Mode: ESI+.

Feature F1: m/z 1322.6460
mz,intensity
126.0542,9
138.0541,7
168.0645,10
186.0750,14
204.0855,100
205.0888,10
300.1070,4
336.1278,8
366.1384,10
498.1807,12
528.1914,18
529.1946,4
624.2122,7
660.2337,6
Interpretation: Ion formula C62H101N2O28+; adduct and structure open. What was isolated is the M+1 isotope of that ion. (p = 0.93). Observed at 6.7 min.

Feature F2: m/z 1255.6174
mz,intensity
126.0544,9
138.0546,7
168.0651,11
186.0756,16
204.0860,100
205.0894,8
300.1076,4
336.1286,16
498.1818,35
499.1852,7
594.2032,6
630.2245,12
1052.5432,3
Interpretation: Tentatively Sarasinoside M2, CC(=O)NC1C(OC2COC(OC3CCC4(C)C5=CCC6(C)C(=C(CCC4C3(C)C)O5)CCC6C(C)CC(=O)C=C(C)C)C(OC3OC(COC4OCC(O)C(O)C4OC4OC(CO)C(O)C(O)C4O)C(O)C(O)C3NC(C)=O)C2O)OC(CO)C(O)C1O or a related isomer (C61H96N2O26, [M+H-H2O]+). (p = 0.63). Observed at 6.8 min.
Assigned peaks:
  126.0544 C6H8NO2+
  138.0546 C7H8NO2+
  168.0651 C8H10NO3+
  186.0756 C8H12NO4+
  204.0860 C8H14NO5+
  336.1286 C13H22NO9+

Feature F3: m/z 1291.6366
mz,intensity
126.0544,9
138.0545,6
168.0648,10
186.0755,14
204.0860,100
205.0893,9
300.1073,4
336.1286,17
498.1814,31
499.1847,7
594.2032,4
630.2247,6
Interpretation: Best ion formula, uncertain: C61H97N2O27+. What was isolated is the M+2 isotope of that ion. (p = 0.81). Observed at 6.8 min.

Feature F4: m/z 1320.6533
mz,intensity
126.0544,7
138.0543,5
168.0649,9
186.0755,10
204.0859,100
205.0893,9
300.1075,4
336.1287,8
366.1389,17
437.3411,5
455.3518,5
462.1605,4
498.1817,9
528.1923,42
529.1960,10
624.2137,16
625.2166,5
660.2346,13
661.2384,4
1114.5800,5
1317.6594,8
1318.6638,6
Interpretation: Best ion formula, uncertain: C63H102NO28+. (p = 0.70). Observed at 6.8 min.
Assigned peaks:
  126.0544 C6H8NO2+
  138.0543 C7H8NO2+
  168.0649 C8H10NO3+
  186.0755 C8H12NO4+
  204.0859 C8H14NO5+
  300.1075 C13H18NO7+
  336.1287 C13H22NO9+
  366.1389 C14H24NO10+
  437.3411 C30H45O2+
  455.3518 C30H47O3+
  462.1605 C19H28NO12+

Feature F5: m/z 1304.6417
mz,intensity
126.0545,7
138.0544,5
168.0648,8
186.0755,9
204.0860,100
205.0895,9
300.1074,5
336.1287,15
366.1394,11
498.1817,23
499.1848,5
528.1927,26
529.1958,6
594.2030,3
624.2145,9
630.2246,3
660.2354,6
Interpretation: Tentatively Sarasinoside M, CC(=O)NC1C(OC2COC(OC3CCC4(C)C5=CCC6(C)C(=C(CCC4C3(C)C)O5)CCC6C(C)CC(=O)C=C(C)C)C(OC3OC(COC4OC(CO)C(O)C(O)C4OC4OC(CO)C(O)C(O)C4O)C(O)C(O)C3NC(C)=O)C2O)OC(CO)C(O)C1O or a related isomer (C62H98N2O27, [M+H]+). What was isolated is the M+1 isotope of that ion. (p = 0.51). Observed at 6.8 min.

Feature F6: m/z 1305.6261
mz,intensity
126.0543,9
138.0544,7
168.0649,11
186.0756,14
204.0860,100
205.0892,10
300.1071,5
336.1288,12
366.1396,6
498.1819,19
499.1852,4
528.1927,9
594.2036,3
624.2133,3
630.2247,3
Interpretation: Best ion formula, uncertain: C62H99N2O27+. What was isolated is the M+2 isotope of that ion. (p = 0.71). Observed at 6.9 min.

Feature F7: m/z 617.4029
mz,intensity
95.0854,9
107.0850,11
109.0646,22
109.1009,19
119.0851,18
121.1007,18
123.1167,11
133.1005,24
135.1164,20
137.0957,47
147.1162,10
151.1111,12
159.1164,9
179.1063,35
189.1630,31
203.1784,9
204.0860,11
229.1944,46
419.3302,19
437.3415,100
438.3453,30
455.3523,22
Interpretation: Best ion formula, uncertain: C36H57O8+. (p = 0.81). Observed at 6.9 min.
Assigned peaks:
  95.0854 C7H11+
  107.0850 C8H11+
  109.0646 C7H9O+
  109.1009 C8H13+
  119.0851 C9H11+
  121.1007 C9H13+
  123.1167 C9H15+
  133.1005 C10H13+
  135.1164 C10H15+
  137.0957 C9H13O+
  147.1162 C11H15+
  151.1111 C10H15O+
  159.1164 C12H15+
  179.1063 C11H15O2+
  189.1630 C14H21+
  203.1784 C15H23+
  229.1944 C17H25+
  419.3302 C30H43O+
  437.3415 C30H45O2+
  455.3523 C30H47O3+

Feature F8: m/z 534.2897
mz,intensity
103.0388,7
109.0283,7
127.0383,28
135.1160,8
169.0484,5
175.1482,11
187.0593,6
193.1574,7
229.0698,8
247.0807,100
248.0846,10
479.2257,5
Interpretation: Best ion formula, uncertain: C25H44NO11+. (p = 0.51). Observed at 6.9 min.
Assigned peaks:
  103.0388 C4H7O3+
  109.0283 C6H5O2+
  127.0383 C6H7O3+
  135.1160 C10H15+
  169.0484 C8H9O4+
  175.1482 C13H19+
  187.0593 C8H11O5+
  193.1574 C13H21O+
  229.0698 C10H13O6+
  247.0807 C10H15O7+

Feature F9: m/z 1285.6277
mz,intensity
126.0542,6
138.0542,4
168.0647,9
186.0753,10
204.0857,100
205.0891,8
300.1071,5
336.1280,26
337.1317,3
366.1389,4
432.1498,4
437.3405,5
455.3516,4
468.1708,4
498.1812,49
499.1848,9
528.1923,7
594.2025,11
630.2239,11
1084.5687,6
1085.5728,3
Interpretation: Tentatively Sarasinoside M, CC(=O)NC1C(OC2COC(OC3CCC4(C)C5=CCC6(C)C(=C(CCC4C3(C)C)O5)CCC6C(C)CC(=O)C=C(C)C)C(OC3OC(COC4OC(CO)C(O)C(O)C4OC4OC(CO)C(O)C(O)C4O)C(O)C(O)C3NC(C)=O)C2O)OC(CO)C(O)C1O or a related isomer (C62H98N2O27, [M+H-H2O]+). (p = 0.52). Observed at 7.0 min.
Assigned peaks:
  126.0542 C6H8NO2+
  168.0647 C8H10NO3+
  186.0753 C8H12NO4+
  204.0857 C8H14NO5+
  300.1071 C13H18NO7+
  336.1280 C13H22NO9+
  366.1389 C14H24NO10+
  437.3405 C30H45O2+
  455.3516 C30H47O3+

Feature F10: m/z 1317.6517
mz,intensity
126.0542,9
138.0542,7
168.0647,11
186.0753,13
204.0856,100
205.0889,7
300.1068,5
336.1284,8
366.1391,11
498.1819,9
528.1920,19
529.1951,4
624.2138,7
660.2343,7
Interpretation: Likely Sarasinoside H2/I2, COC1CC(C(C)CC(=O)C=C(C)C)C2(C)CCC3(O)C(=C12)CCC1C(C)(C)C(OC2OCC(OC4OC(CO)C(O)C(O)C4NC(C)=O)C(O)C2OC2OC(COC4OC(CO)C(O)C(O)C4OC4OC(CO)C(O)C(O)C4O)C(O)C(O)C2NC(C)=O)CCC13C or a close isomer (C63H102N2O28, [M+H-H2O]+). Likely class: Steroids and steroid derivatives. (p = 0.78). Observed at 7.1 min.
Possible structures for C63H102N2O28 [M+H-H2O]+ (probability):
  Sarasinoside H2/I2, COC1CC(C(C)CC(=O)C=C(C)C)C2(C)CCC3(O)C(=C12)CCC1C(C)(C)C(OC2OCC(OC4OC(CO)C(O)C(O)C4NC(C)=O)C(O)C2OC2OC(COC4OC(CO)C(O)C(O)C4OC4OC(CO)C(O)C(O)C4O)C(O)C(O)C2NC(C)=O)CCC13C, p=0.11
  something else, p=0.89
Assigned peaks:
  126.0542 C6H8NO2+
  138.0542 C7H8NO2+
  168.0647 C8H10NO3+
  186.0753 C8H12NO4+
  204.0856 C8H14NO5+
  300.1068 C13H18NO7+
  336.1284 C13H22NO9+
  366.1391 C14H24NO10+

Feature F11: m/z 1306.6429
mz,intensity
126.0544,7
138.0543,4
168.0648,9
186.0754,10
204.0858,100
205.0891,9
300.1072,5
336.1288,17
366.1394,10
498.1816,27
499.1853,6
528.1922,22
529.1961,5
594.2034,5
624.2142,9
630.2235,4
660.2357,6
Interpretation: Likely formula C61H96N2O27 ([M+NH4]+, ion C61H100N3O27+). (p = 0.73). Observed at 7.1 min.
Assigned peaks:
  126.0544 C6H8NO2+
  138.0543 C7H8NO2+
  168.0648 C8H10NO3+
  186.0754 C8H12NO4+
  204.0858 C8H14NO5+
  300.1072 C13H18NO7+
  336.1288 C13H22NO9+
  366.1394 C14H24NO10+

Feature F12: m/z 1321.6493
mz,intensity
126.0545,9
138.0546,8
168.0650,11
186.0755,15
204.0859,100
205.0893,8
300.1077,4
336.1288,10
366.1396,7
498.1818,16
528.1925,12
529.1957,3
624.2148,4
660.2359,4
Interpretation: Best ion formula, uncertain: C62H99N2O28+. What was isolated is the M+2 isotope of that ion. (p = 0.90). Observed at 7.2 min.

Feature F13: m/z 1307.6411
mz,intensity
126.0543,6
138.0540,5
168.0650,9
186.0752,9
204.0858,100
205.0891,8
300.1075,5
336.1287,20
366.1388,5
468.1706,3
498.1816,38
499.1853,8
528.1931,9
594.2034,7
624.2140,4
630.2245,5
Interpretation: Best ion formula, uncertain: C61H99N2O28+. (p = 0.89). Observed at 7.2 min.
Assigned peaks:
  126.0543 C6H8NO2+
  138.0540 C7H8NO2+
  168.0650 C8H10NO3+
  186.0752 C8H12NO4+
  204.0858 C8H14NO5+
  300.1075 C13H18NO7+
  336.1287 C13H22NO9+
  366.1388 C14H24NO10+

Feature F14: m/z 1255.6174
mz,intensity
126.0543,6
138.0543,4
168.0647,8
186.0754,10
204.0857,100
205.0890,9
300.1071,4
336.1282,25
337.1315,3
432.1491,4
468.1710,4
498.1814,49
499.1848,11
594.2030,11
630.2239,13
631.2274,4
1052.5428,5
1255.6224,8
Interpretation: Tentatively Sarasinoside M2, CC(=O)NC1C(OC2COC(OC3CCC4(C)C5=CCC6(C)C(=C(CCC4C3(C)C)O5)CCC6C(C)CC(=O)C=C(C)C)C(OC3OC(COC4OCC(O)C(O)C4OC4OC(CO)C(O)C(O)C4O)C(O)C(O)C3NC(C)=O)C2O)OC(CO)C(O)C1O or a related isomer (C61H96N2O26, [M+H-H2O]+). (p = 0.63). Observed at 7.2 min.
Assigned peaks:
  126.0543 C6H8NO2+
  168.0647 C8H10NO3+
  186.0754 C8H12NO4+
  204.0857 C8H14NO5+
  336.1282 C13H22NO9+
  1255.6224 C61H95N2O25+ precursor

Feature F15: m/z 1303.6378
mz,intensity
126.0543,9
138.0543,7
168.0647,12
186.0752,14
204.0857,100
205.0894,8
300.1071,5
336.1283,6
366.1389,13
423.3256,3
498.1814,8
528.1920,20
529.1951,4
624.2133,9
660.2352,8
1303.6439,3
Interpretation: Tentatively Sarasinoside M, CC(=O)NC1C(OC2COC(OC3CCC4(C)C5=CCC6(C)C(=C(CCC4C3(C)C)O5)CCC6C(C)CC(=O)C=C(C)C)C(OC3OC(COC4OC(CO)C(O)C(O)C4OC4OC(CO)C(O)C(O)C4O)C(O)C(O)C3NC(C)=O)C2O)OC(CO)C(O)C1O or a related isomer (C62H98N2O27, [M+H]+). (p = 0.52). Observed at 7.2 min.
Possible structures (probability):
  Sarasinoside M, CC(=O)NC1C(OC2COC(OC3CCC4(C)C5=CCC6(C)C(=C(CCC4C3(C)C)O5)CCC6C(C)CC(=O)C=C(C)C)C(OC3OC(COC4OC(CO)C(O)C(O)C4OC4OC(CO)C(O)C(O)C4O)C(O)C(O)C3NC(C)=O)C2O)OC(CO)C(O)C1O as [M+H]+, p=0.07
  Sarasinoside H1/I1/O/P/Q/R, CC(=O)NC1C(OC2COC(OC3CCC4(C)C(CCC5=C6C(O)CC(C(C)CC(=O)C=C(C)C)C6(C)CCC54O)C3(C)C)C(OC3OC(COC4OC(CO)C(O)C(O)C4OC4OC(CO)C(O)C(O)C4O)C(O)C(O)C3NC(C)=O)C2O)OC(CO)C(O)C1O as [M+H-H2O]+, p=0.05
  something else, p=0.88
Assigned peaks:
  126.0543 C6H8NO2+
  138.0543 C7H8NO2+
  168.0647 C8H10NO3+
  186.0752 C8H12NO4+
  204.0857 C8H14NO5+
  300.1071 C13H18NO7+
  336.1283 C13H22NO9+
  366.1389 C14H24NO10+
  1303.6439 C62H99N2O27+ precursor

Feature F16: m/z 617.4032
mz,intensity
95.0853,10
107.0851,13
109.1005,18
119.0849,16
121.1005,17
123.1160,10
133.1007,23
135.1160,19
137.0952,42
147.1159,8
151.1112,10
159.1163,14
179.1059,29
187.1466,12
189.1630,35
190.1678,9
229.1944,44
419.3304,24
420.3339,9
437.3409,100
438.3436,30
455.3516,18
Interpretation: Best ion formula, uncertain: C36H57O8+. (p = 0.81). Observed at 7.3 min.
Assigned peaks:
  95.0853 C7H11+
  107.0851 C8H11+
  109.1005 C8H13+
  119.0849 C9H11+
  121.1005 C9H13+
  123.1160 C9H15+
  133.1007 C10H13+
  135.1160 C10H15+
  137.0952 C9H13O+
  147.1159 C11H15+
  151.1112 C10H15O+
  159.1163 C12H15+
  179.1059 C11H15O2+
  187.1466 C14H19+
  189.1630 C14H21+
  229.1944 C17H25+
  419.3304 C30H43O+
  437.3409 C30H45O2+
  455.3516 C30H47O3+

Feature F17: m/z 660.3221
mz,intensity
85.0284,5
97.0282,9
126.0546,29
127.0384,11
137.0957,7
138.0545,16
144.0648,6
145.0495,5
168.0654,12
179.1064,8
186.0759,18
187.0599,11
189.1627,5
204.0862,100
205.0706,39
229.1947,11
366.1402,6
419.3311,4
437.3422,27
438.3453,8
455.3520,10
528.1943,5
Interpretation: Fragments with one fitting formula: 144.0648 C6H10NO3+, 85.0284 C4H5O2+. Ranked ion formulas (unconfirmed): C31H50NO14+, score 0.29. Observed at 7.4 min.

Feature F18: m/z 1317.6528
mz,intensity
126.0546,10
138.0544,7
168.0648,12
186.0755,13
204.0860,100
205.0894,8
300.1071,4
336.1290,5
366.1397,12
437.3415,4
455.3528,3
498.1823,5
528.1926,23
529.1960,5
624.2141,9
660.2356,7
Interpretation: Likely Sarasinoside H2/I2, COC1CC(C(C)CC(=O)C=C(C)C)C2(C)CCC3(O)C(=C12)CCC1C(C)(C)C(OC2OCC(OC4OC(CO)C(O)C(O)C4NC(C)=O)C(O)C2OC2OC(COC4OC(CO)C(O)C(O)C4OC4OC(CO)C(O)C(O)C4O)C(O)C(O)C2NC(C)=O)CCC13C or a close isomer (C63H102N2O28, [M+H-H2O]+). (p = 0.78). Observed at 7.5 min.
Possible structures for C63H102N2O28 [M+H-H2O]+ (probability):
  Sarasinoside H2/I2, COC1CC(C(C)CC(=O)C=C(C)C)C2(C)CCC3(O)C(=C12)CCC1C(C)(C)C(OC2OCC(OC4OC(CO)C(O)C(O)C4NC(C)=O)C(O)C2OC2OC(COC4OC(CO)C(O)C(O)C4OC4OC(CO)C(O)C(O)C4O)C(O)C(O)C2NC(C)=O)CCC13C, p=0.11
  something else, p=0.89
Assigned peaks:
  126.0546 C6H8NO2+
  138.0544 C7H8NO2+
  168.0648 C8H10NO3+
  186.0755 C8H12NO4+
  204.0860 C8H14NO5+
  300.1071 C13H18NO7+
  336.1290 C13H22NO9+
  366.1397 C14H24NO10+

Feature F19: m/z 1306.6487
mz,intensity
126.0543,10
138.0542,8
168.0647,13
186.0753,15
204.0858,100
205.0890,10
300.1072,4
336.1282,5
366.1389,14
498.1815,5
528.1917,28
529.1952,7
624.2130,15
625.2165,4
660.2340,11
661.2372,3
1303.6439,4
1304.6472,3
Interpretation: Likely formula C62H100N2O27 ([M+H]+, ion C62H101N2O27+). What was isolated is the M+1 isotope of that ion. (p = 0.86). Observed at 7.6 min.

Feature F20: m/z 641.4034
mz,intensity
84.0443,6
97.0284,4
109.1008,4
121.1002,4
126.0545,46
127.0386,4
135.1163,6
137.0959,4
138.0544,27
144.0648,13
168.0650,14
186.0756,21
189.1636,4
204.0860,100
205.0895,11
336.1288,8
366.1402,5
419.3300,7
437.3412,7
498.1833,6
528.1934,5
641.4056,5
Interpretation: Ion formula C38H57O8+; adduct and structure open. This ion alone may not settle the call. Much of the strong signal is not assigned to this ion. Observed at 7.7 min.

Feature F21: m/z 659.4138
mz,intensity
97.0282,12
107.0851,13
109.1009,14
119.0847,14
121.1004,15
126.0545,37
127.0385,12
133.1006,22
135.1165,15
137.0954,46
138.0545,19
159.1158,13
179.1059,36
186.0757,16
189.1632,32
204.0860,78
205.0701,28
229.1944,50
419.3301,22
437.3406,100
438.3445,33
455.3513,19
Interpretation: Likely formula C38H58O9 ([M+H]+, ion C38H59O9+). (p = 0.84). Observed at 7.7 min.
Assigned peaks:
  97.0282 C5H5O2+
  107.0851 C8H11+
  109.1009 C8H13+
  119.0847 C9H11+
  121.1004 C9H13+
  127.0385 C6H7O3+
  133.1006 C10H13+
  135.1165 C10H15+
  137.0954 C9H13O+
  159.1158 C12H15+
  179.1059 C11H15O2+
  189.1632 C14H21+
  205.0701 C8H13O6+
  229.1944 C17H25+
  419.3301 C30H43O+
  437.3406 C30H45O2+
  455.3513 C30H47O3+

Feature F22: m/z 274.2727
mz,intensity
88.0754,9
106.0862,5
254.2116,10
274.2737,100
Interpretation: Ion formula C16H36NO2+; adduct and structure open. (p = 0.92). Observed at 7.8 min.
Possible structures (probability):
  Palmitic acid, CCCCCCCCCCCCCCCC(=O)O as [M+NH4]+, p=0.30
  Lauryldiethanolamine, CCCCCCCCCCCCN(CCO)CCO as [M+H]+, p=0.06
  something else, p=0.64
Assigned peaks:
  88.0754 C4H10NO+
  106.0862 C4H12NO2+
  274.2737 C16H36NO2+ precursor

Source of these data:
Source: Melophlus (sponge)
Material: frozen sponge tissue
Extract: dichloromethane-methanol (1:1)
Setting: Guam
Method: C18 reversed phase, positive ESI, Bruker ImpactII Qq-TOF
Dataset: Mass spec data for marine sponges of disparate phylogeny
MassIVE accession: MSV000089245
